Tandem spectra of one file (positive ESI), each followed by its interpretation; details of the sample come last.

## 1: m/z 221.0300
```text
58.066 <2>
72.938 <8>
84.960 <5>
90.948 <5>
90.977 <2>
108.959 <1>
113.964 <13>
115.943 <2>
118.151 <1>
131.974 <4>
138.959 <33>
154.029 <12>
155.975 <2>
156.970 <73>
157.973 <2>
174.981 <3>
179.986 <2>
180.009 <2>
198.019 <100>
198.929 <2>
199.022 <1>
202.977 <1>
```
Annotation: Reads as inorganic or metal-containing ion. Confidence 0.80. RT 862 s.

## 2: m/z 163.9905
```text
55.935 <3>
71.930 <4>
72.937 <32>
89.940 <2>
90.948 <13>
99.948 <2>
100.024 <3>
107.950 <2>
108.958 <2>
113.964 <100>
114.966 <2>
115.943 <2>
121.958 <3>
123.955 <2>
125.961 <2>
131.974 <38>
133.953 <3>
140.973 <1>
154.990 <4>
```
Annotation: Reads as inorganic or metal-containing ion. Confidence 0.80. RT 843 s.

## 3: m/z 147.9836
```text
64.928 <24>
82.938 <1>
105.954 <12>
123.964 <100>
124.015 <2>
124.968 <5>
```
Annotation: Reads as inorganic or metal-containing ion. Confidence 0.80. RT 858 s.

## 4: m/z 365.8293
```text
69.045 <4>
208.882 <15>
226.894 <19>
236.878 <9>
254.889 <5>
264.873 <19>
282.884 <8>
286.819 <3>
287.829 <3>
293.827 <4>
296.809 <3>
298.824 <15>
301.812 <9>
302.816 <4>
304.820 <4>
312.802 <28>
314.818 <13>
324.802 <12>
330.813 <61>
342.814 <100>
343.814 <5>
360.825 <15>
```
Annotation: Reads as inorganic or metal-containing ion. Confidence 0.80. RT 842 s.

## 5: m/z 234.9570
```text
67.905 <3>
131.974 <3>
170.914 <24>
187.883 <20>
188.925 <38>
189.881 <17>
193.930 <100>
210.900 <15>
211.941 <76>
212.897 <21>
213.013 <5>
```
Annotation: Reads as inorganic or metal-containing ion. Confidence 0.80. RT 852 s.

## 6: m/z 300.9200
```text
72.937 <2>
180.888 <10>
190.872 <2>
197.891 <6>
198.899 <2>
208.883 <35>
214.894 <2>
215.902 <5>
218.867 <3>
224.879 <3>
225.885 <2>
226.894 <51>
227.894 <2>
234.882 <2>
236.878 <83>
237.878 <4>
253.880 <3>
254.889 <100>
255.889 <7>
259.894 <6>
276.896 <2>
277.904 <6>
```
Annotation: Reads as inorganic or metal-containing ion. Confidence 0.80. RT 842 s.

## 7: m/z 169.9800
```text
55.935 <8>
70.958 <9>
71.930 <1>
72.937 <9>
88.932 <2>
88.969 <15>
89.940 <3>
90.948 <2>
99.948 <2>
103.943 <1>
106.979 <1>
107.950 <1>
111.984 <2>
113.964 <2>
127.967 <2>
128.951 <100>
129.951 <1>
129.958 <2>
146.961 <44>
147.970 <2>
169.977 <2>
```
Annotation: Reads as inorganic or metal-containing ion. Confidence 0.80. RT 845 s.

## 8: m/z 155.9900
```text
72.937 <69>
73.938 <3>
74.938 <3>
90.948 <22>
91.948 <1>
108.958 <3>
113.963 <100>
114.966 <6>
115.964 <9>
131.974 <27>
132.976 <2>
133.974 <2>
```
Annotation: Reads as inorganic or metal-containing ion. Confidence 0.80. RT 844 s.

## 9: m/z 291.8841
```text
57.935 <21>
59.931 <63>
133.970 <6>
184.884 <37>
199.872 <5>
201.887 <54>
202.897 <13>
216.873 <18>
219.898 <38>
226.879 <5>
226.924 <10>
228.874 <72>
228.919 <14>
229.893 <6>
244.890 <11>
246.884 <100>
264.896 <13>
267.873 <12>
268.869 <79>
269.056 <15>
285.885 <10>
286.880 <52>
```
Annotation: Reads as inorganic or metal-containing ion. Confidence 0.80. RT 841 s.

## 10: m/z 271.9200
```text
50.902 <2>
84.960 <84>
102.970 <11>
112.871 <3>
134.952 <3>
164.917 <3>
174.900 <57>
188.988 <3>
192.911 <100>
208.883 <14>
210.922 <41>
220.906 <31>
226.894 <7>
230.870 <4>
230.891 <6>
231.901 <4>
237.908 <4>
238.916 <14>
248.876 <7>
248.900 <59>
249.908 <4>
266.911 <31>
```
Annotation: Reads as inorganic or metal-containing ion. Confidence 0.80. RT 848 s.

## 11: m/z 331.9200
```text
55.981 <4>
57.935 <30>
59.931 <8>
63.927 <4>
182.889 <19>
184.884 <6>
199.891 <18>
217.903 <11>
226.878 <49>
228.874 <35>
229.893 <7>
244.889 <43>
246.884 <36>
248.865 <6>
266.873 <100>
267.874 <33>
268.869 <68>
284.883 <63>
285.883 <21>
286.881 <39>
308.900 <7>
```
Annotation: Reads as inorganic or metal-containing ion. Confidence 0.80. RT 854 s.

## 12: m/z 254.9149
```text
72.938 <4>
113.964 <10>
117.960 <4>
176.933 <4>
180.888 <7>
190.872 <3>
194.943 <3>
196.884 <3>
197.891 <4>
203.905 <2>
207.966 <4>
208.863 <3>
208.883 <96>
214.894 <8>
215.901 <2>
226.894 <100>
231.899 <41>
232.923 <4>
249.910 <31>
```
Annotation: Reads as inorganic or metal-containing ion. Confidence 0.80. RT 840 s.

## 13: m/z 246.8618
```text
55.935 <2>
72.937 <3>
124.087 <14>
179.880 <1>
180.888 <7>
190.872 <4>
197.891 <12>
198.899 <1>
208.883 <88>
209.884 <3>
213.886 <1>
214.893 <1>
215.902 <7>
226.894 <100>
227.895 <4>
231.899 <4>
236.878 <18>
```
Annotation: Reads as inorganic or metal-containing ion. Confidence 0.80. RT 841 s.

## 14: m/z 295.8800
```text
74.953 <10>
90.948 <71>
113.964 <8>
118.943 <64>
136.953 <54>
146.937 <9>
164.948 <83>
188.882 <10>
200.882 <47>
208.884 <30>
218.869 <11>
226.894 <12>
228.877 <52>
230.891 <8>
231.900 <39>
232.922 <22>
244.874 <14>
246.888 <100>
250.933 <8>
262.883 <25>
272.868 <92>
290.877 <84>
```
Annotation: Reads as inorganic or metal-containing ion. Confidence 0.80. RT 844 s.

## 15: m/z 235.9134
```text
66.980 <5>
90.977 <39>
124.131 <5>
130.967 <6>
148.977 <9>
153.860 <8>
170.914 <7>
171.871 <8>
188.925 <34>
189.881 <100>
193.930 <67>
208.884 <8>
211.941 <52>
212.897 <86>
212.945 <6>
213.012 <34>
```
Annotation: Reads as inorganic or metal-containing ion. Confidence 0.65. RT 847 s.

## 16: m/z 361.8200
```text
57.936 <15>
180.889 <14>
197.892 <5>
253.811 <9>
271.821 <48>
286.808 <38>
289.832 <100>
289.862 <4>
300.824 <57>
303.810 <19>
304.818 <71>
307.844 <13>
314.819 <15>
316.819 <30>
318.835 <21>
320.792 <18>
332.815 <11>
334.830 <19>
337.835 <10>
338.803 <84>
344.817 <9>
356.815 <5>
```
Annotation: Reads as inorganic or metal-containing ion. Confidence 0.80. RT 840 s.

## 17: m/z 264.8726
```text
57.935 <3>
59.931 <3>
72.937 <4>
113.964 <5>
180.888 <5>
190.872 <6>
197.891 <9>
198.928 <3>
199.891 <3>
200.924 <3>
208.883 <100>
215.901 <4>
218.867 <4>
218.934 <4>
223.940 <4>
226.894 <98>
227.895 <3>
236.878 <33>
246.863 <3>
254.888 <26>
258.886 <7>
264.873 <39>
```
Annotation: Reads as inorganic or metal-containing ion. Confidence 0.80. RT 841 s.

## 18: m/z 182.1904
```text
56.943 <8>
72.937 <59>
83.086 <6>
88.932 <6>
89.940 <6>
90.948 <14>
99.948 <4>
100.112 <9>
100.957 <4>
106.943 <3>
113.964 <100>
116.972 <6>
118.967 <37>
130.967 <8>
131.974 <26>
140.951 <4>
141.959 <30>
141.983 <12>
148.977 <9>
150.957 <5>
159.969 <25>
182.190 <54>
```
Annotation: Composition C12H24N+; not identified further. Much of the strong signal is not assigned to this ion. RT 853 s.

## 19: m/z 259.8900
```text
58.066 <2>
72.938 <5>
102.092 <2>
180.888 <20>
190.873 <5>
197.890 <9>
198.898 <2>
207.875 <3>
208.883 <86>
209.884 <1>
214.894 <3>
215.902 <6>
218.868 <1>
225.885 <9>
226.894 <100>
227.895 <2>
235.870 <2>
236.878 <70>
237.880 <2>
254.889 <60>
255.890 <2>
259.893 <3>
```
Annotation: Reads as inorganic or metal-containing ion. Confidence 0.80. RT 842 s.

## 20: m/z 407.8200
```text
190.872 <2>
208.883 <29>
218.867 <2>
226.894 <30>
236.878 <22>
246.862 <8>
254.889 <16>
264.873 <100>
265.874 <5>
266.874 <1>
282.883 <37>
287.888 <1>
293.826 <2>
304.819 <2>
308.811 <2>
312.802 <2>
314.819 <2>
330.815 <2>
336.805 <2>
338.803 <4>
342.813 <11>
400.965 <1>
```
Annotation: Reads as inorganic or metal-containing ion. Confidence 0.80. RT 841 s.

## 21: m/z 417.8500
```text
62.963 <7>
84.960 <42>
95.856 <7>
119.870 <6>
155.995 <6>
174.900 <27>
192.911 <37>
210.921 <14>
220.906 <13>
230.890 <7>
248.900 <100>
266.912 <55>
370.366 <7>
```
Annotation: Reads as inorganic or metal-containing ion. Confidence 0.80. RT 856 s.

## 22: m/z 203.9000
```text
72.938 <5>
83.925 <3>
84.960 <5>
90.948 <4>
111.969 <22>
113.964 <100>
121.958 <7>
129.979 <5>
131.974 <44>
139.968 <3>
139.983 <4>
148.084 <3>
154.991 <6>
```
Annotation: Reads as inorganic or metal-containing ion. Confidence 0.65. RT 861 s.

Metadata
Instrument: Q Exactive
Study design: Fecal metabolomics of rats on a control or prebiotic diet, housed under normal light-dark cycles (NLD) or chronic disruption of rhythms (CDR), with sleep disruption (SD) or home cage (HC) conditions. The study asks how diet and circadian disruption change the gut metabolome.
Run type: blank
Title: ONR Primary - Rat - fecal
Keywords: ONR, Stool, metabolomics, sleep, GNPS
